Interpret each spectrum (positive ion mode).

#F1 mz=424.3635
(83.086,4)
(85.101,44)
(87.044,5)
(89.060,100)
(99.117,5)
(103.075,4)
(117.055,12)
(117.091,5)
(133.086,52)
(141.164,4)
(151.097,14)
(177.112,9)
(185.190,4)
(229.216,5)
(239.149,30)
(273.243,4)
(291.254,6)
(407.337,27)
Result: Likely Laureth-5, CCCCCCCCCCCCOCCOCCOCCOCCOCCO or a close isomer (C22H46O6, [M+NH4]+). Class: Organooxygen compounds. Observed at 651 s.
Peak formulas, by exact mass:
- 407.337 C22H47O6+ (NH3 lost)
- 291.254 C16H35O4+
- 239.149 C10H23O6+
- 229.216 C14H29O2+
- 185.190 C12H25O+
- 151.097 C6H15O4+
- 117.091 C6H13O2+
- 117.055 C5H9O3+
- 99.117 C7H15+
- 87.044 C4H7O2+
- 85.101 C6H13+
- 83.086 C6H11+
Ranked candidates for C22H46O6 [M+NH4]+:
- Laureth-5, CCCCCCCCCCCCOCCOCCOCCOCCOCCO, p=0.80
- not listed, p=0.20

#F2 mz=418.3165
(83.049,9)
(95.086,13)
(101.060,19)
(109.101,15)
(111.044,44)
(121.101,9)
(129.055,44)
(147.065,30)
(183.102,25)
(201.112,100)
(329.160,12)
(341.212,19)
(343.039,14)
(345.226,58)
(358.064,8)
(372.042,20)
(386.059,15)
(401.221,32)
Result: Best ion formula, uncertain: C22H44NO6+. Observed at 652 s.
Peak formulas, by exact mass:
- 201.112 C10H17O4+
- 183.102 C10H15O3+
- 147.065 C6H11O4+
- 129.055 C6H9O3+
- 121.101 C9H13+
- 111.044 C6H7O2+
- 109.101 C8H13+
- 101.060 C5H9O2+
- 95.086 C7H11+
- 83.049 C5H7O+

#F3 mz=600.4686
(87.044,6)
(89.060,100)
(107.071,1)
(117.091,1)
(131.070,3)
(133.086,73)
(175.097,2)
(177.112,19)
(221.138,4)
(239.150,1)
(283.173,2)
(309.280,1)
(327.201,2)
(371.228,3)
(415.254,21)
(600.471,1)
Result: Likely Polidocanol, CCCCCCCCCCCCOCCOCCOCCOCCOCCOCCOCCOCCOCCO or a close isomer (C30H62O10, [M+NH4]+). Class: Organooxygen compounds. Observed at 653 s.
Peak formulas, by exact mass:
- 600.471 C30H66NO10+ precursor
- 415.254 C18H39O10+
- 221.138 C10H21O5+
- 177.112 C8H17O4+
- 133.086 C6H13O3+
- 89.060 C4H9O2+
- 87.044 C4H7O2+
Ranked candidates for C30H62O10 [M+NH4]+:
- Polidocanol, CCCCCCCCCCCCOCCOCCOCCOCCOCCOCCOCCOCCOCCO, p=0.86
- not listed, p=0.14

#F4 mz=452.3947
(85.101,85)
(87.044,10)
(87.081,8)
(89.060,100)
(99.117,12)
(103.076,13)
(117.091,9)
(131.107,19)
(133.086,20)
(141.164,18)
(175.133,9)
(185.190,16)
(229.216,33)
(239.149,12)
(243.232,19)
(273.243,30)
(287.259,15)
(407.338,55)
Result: Ion C24H54NO6+, likely [M+NH4]+ of C24H50O6; structure open. Observed at 653 s.
Peak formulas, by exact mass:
- 407.338 C22H47O6+ (C2H7N lost)
- 243.232 C15H31O2+
- 239.149 C10H23O6+
- 229.216 C14H29O2+
- 185.190 C12H25O+
- 175.133 C9H19O3+
- 141.164 C10H21+
- 131.107 C7H15O2+
- 117.091 C6H13O2+
- 103.076 C5H11O2+
- 99.117 C7H15+
- 87.081 C5H11O+
- 87.044 C4H7O2+
- 85.101 C6H13+

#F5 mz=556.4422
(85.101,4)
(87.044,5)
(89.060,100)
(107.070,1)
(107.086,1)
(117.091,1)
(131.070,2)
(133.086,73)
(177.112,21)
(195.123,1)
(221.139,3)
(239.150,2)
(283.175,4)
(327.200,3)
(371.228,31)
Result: Likely Octaethylene glycol monododecyl ether, CCCCCCCCCCCCOCCOCCOCCOCCOCCOCCOCCOCCO or a close isomer (C28H58O9, [M+NH4]+). Class: Organooxygen compounds. Observed at 654 s.
Peak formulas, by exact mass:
- 371.228 C16H35O9+
- 177.112 C8H17O4+
- 133.086 C6H13O3+
- 89.060 C4H9O2+
- 87.044 C4H7O2+
Ranked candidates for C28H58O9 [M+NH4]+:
- Octaethylene glycol monododecyl ether, CCCCCCCCCCCCOCCOCCOCCOCCOCCOCCOCCOCCO, p=0.74
- not listed, p=0.26

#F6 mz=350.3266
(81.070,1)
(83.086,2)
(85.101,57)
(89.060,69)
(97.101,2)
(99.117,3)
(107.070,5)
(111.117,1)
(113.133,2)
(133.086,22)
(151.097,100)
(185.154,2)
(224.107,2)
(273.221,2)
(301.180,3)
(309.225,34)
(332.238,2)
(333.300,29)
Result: Tentatively 2-[2-(2-tridecoxyethoxy)ethoxy]ethanol, CCCCCCCCCCCCCOCCOCCOCCO or a related isomer (C19H40O4, [M+NH4]+). Class: Organooxygen compounds. Observed at 655 s.
Peak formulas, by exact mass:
- 333.300 C19H41O4+ (NH3 lost)
- 151.097 C6H15O4+
- 107.070 C4H11O3+
- 85.101 C6H13+
Ranked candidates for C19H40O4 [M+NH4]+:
- 2-[2-(2-tridecoxyethoxy)ethoxy]ethanol, CCCCCCCCCCCCCOCCOCCOCCO, p=0.56
- not listed, p=0.44

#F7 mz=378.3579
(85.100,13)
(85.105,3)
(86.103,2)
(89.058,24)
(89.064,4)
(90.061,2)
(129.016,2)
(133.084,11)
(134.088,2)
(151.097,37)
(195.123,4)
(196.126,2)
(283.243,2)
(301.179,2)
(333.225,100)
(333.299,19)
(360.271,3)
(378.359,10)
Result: Best ion formula, uncertain: C21H48NO4+. A better scan would help confirm this. Much of the strong signal is not assigned to this ion. Observed at 656 s.

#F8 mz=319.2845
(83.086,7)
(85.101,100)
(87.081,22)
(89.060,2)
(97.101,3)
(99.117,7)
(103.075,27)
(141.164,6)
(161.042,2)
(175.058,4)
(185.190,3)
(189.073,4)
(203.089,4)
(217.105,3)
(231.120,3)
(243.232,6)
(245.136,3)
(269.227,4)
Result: Tentatively Triethylene Glycol Monododecyl Ether, CCCCCCCCCCCCOCCOCCOCCO or a related isomer (C18H38O4, [M+H]+). Class: Organooxygen compounds. Observed at 658 s.
Peak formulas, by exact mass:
- 243.232 C15H31O2+ (C3H8O2 lost)
- 141.164 C10H21+
- 103.075 C5H11O2+
- 99.117 C7H15+
- 87.081 C5H11O+
- 85.101 C6H13+
- 83.086 C6H11+

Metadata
Source given for the study: environmental samples
Instrument: Q Exactive
Study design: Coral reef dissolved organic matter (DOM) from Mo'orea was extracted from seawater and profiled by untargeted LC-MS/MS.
Material: seawater DOM (PPL extract)
Setting: coral reef, Mo'orea
Method: Q Exactive LC-MS/MS, PPL extract
Title: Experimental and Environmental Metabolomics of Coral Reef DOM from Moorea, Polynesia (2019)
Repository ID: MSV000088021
